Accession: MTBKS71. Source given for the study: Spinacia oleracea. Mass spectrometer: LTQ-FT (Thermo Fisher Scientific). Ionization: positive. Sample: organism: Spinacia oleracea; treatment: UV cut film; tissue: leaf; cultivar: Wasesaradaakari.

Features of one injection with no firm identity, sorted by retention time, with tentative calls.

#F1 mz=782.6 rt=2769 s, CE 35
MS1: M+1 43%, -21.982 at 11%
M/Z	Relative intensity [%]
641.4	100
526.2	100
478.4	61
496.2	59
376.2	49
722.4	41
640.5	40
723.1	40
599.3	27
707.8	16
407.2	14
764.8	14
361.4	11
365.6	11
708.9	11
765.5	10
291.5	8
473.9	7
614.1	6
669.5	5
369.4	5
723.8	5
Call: Tentative composition C44H81NO8P+. This spectrum alone may not be enough to confirm it.

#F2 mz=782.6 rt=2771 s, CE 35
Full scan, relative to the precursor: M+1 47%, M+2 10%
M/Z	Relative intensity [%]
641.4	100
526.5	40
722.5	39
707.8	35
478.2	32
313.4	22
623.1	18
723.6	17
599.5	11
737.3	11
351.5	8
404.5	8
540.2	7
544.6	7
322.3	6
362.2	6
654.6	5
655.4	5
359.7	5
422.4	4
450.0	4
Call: Tentative composition C44H81NO8P+. This spectrum alone may not be enough to confirm it.

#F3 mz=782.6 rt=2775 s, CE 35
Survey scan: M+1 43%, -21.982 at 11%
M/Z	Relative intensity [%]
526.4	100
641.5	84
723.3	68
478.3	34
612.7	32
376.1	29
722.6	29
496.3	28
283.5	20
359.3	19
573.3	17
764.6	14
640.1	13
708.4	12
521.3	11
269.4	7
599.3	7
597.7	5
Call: A weak lead: PC 36:4, C44H80NO8P, [M+H]+. This spectrum alone may not be enough to confirm it.

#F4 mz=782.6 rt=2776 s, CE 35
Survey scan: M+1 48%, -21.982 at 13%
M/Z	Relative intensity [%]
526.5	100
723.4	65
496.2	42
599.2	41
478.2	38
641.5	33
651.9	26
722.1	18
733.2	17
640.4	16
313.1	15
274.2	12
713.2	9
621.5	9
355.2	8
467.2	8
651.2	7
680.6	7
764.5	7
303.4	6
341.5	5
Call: Tentative composition C44H81NO8P+. This spectrum alone may not be enough to confirm it.

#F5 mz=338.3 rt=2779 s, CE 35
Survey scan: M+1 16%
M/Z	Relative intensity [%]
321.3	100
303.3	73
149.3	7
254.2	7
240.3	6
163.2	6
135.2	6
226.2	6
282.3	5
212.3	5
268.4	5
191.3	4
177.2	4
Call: Tentative composition C22H44NO+. This spectrum alone may not be enough to confirm it.

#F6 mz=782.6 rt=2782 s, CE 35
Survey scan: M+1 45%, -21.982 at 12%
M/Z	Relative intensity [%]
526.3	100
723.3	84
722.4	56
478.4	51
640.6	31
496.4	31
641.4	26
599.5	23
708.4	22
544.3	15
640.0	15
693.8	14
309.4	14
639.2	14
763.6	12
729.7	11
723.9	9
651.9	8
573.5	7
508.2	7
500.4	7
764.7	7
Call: Tentative composition C44H81NO8P+. This spectrum alone may not be enough to confirm it.

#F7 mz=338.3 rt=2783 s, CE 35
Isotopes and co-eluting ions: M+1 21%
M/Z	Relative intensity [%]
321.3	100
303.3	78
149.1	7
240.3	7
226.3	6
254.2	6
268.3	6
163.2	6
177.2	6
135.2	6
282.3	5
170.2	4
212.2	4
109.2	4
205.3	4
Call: Tentative composition C22H44NO+. This spectrum alone may not be enough to confirm it.

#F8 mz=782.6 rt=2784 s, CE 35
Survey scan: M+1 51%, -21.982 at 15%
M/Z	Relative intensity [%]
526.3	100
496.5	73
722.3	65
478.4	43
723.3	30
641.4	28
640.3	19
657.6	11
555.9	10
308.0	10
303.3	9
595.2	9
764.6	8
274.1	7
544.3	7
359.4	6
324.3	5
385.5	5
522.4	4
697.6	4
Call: Tentative composition C44H81NO8P+. This spectrum alone may not be enough to confirm it.

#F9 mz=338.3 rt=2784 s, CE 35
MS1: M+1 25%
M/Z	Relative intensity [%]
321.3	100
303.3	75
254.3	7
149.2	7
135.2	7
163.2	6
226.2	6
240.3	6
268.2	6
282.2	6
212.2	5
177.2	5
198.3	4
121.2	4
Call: Tentative composition C22H44NO+. This spectrum alone may not be enough to confirm it.

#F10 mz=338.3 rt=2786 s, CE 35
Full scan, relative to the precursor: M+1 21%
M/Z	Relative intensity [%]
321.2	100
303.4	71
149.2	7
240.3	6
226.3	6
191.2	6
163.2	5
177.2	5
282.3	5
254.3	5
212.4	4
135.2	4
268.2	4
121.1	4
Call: Tentative composition C22H44NO+. This spectrum alone may not be enough to confirm it.

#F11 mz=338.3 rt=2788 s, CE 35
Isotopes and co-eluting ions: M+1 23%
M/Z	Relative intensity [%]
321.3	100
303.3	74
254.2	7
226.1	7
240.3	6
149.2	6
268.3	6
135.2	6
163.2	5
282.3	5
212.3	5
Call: Tentative composition C22H44NO+. This spectrum alone may not be enough to confirm it.

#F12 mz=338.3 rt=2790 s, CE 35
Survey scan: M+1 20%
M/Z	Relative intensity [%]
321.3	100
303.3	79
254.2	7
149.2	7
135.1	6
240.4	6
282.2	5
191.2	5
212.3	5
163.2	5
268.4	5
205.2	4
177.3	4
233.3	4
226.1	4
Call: Tentative composition C22H44NO+. This spectrum alone may not be enough to confirm it.

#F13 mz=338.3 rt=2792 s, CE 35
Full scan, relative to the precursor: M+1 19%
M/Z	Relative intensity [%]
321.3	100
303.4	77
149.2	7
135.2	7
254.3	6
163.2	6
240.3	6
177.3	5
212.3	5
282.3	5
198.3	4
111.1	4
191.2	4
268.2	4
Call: Tentative composition C22H44NO+. This spectrum alone may not be enough to confirm it.

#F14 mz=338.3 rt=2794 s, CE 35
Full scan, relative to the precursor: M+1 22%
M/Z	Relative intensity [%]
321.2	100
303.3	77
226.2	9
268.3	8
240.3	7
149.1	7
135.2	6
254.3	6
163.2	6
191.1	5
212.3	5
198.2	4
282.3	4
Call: Tentative composition C22H44NO+. This spectrum alone may not be enough to confirm it.

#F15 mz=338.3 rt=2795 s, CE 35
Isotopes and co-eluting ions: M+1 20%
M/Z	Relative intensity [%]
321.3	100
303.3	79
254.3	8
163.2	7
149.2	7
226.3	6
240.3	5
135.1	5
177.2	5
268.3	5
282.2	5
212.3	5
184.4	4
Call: Tentative composition C22H44NO+. This spectrum alone may not be enough to confirm it.
